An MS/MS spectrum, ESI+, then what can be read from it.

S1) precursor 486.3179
strong (>30%): 88.076 [C4H10NO+] 199.073 [C8H16KO3+]
medium (5-30%): 57.070 [C4H9+] 83.085 [C6H11+] 88.112 [C5H14N+] 89.060 100.112 [C6H14N+] 101.096 [C6H13O+] 133.086 143.010 [C4H8KO3+] 209.235 299.161 [C14H28KO4+]
weak (<5%): 86.000 109.942 281.874 310.154 328.739
Ion formula probably C24H49KNO6+. This ion alone may not settle the call. Confidence 0.89. Retention time: 1165 s.

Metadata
Instrument: Q Exactive HF
Preparation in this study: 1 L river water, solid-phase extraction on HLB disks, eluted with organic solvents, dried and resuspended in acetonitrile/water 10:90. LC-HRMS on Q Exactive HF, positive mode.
Sample: extract: solid-phase extraction (HLB disk), acetonitrile/water 10:90; setting: river, Luxembourg monitoring; method: LC-HRMS Q Exactive HF, positive mode; material: river surface water
Title: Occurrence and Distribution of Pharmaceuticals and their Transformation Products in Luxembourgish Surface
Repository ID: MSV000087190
